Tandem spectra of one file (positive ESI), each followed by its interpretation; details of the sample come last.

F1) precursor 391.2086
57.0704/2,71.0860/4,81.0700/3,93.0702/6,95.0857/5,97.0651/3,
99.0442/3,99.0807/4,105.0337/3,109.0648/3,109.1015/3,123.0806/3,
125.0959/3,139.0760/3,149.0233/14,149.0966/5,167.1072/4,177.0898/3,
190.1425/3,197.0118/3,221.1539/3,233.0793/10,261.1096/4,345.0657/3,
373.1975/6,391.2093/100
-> Best ion formula, uncertain: C20H32NaO6+. Retention time: 3.7 min.
Annotated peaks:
- 57.0704: C4H9+
- 71.0860: C5H11+
- 81.0700: C6H9+
- 93.0702: C7H9+
- 95.0857: C7H11+
- 97.0651: C6H9O+
- 99.0442: C5H7O2+
- 99.0807: C6H11O+
- 105.0337: C7H5O+
- 109.0648: C7H9O+
- 109.1015: C8H13+
- 123.0806: C8H11O+
- 125.0959: C8H13O+
- 139.0760: C8H11O2+
- 149.0233: C8H5O3+
- 149.0966: C10H13O+
- 167.1072: C10H15O2+
- 221.1539: C14H21O2+ loss of C6H11NaO4
- 233.0793: C11H14NaO4+ loss of C9H18O2
- 261.1096: C13H18NaO4+ loss of C7H14O2
- 391.2093: precursor

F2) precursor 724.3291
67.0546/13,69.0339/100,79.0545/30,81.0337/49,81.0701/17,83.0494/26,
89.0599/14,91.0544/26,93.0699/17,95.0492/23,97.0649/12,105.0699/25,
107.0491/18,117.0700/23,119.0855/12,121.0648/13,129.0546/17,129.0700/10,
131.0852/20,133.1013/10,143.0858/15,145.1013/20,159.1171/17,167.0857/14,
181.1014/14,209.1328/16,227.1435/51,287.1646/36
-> Fragments with one fitting formula: 159.1171 C12H15+, 145.1013 C11H13+, 143.0858 C11H11+, 133.1013 C10H13+, 131.0852 C10H11+, 129.0700 C10H9+, 129.0546 C6H9O3+, 121.0648 C8H9O+, 119.0855 C9H11+, 117.0700 C9H9+, 107.0491 C7H7O+, 105.0699 C8H9+, 97.0649 C6H9O+, 95.0492 C6H7O+, 93.0699 C7H9+, 91.0544 C7H7+, 89.0599 C4H9O2+, 83.0494 C5H7O+, 81.0701 C6H9+, 81.0337 C5H5O+, 79.0545 C6H7+, 69.0339 C4H5O+, 67.0546 C5H7+. Often a marker: 91.0544 (benzyl or tropylium); isomers are possible. Retention time: 3.8 min.

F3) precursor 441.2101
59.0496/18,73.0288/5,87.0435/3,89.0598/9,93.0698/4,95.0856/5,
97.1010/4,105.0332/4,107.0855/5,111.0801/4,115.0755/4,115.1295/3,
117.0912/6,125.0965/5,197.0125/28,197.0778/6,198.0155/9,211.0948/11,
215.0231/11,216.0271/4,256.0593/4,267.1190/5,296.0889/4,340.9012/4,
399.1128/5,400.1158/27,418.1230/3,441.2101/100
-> Best ion formula, uncertain: C20H34NaO9+. Retention time: 3.8 min.

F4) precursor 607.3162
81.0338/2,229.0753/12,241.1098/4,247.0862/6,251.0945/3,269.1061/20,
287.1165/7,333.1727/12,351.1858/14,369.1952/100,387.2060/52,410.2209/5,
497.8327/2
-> Ranked ion formulas (unconfirmed): C30H47N4O7S+ (score 0.15, explains 90%). Retention time: 3.8 min.

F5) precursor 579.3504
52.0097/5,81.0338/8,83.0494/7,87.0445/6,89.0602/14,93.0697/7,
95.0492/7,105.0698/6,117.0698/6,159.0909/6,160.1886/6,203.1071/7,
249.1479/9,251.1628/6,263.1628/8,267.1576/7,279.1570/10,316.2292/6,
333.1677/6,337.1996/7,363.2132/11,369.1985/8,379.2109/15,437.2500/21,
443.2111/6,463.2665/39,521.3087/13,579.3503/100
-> Fragments with one fitting formula: 117.0698 C9H9+, 105.0698 C8H9+, 95.0492 C6H7O+, 93.0697 C7H9+, 89.0602 C4H9O2+, 87.0445 C4H7O2+, 83.0494 C5H7O+, 81.0338 C5H5O+. Often a marker: 89.0602 (polyethylene glycol unit); isomers are possible. Retention time: 3.8 min.

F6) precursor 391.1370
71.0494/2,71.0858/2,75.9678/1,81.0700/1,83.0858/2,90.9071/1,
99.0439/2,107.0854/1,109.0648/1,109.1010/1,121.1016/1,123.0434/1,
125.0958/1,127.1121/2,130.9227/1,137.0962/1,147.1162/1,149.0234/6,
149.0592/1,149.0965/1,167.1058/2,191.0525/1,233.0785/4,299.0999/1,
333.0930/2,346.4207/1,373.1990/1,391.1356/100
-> Best ion formula, uncertain: C18H24NaO8+. Retention time: 3.8 min.
Annotated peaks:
- 71.0494: C4H7O+
- 71.0858: C5H11+
- 81.0700: C6H9+
- 83.0858: C6H11+
- 99.0439: C5H7O2+
- 107.0854: C8H11+
- 109.0648: C7H9O+
- 109.1010: C8H13+
- 121.1016: C9H13+
- 123.0434: C7H7O2+
- 125.0958: C8H13O+
- 127.1121: C8H15O+
- 137.0962: C9H13O+
- 147.1162: C11H15+
- 149.0234: C8H5O3+
- 149.0592: C9H9O2+
- 149.0965: C10H13O+
- 191.0525: C5H12NaO6+
- 233.0785: C11H14NaO4+ loss of C7H10O4
- 391.1356: precursor

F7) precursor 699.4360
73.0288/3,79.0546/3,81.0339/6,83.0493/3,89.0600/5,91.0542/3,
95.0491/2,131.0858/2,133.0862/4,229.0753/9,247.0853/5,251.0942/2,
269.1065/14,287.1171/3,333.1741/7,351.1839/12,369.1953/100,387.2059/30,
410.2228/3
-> Fragments with one fitting formula: 89.0600 C4H9O2+, 81.0339 C5H5O+. Retention time: 3.8 min.

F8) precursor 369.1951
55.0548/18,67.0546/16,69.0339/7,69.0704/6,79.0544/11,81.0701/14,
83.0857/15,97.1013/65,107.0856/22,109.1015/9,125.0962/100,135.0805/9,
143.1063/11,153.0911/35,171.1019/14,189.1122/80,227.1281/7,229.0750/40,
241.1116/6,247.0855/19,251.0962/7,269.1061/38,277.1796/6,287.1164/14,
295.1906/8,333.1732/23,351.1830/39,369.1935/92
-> Losses from the precursor: 2 H2O to 333.1732. Ranked ion formulas (unconfirmed): C16H33O7S+ (score 0.66, explains 96%). The first would be C16H32O7S as [M+H]+. Assuming C16H33O7S+: fragments: 351.1830 C16H31O6S+, 333.1732 C16H29O5S+, 287.1164 C10H23O7S+, 269.1061 C10H21O6S+, 241.1116 C9H21O5S+, 229.0750 C7H17O6S+, 189.1122 C9H17O4+, 171.1019 C9H15O3+, 153.0911 C9H13O2+, 143.1063 C8H15O2+, 135.0805 C9H11O+, 125.0962 C8H13O+, 109.1015 C8H13+, 107.0856 C8H11+, 97.1013 C7H13+, 83.0857 C6H11+, 81.0701 C6H9+, 79.0544 C6H7+, 69.0704 C5H9+, 69.0339 C4H5O+, 67.0546 C5H7+, 55.0548 C4H7+. Retention time: 3.8 min.

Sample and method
Species: Homo sapiens
Instrument: Q Exactive
Study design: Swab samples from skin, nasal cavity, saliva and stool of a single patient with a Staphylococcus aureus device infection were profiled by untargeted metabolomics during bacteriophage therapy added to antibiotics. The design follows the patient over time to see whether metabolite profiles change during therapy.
This injection: time: day 18; method: C18 reverse phase, positive ESI, Q Exactive; treatment: bacteriophage therapy with antibiotics; extract: ethanol-water (1:1); material: skin swab; clinical group: Staphylococcus aureus device infection
Study: Bacteriophage
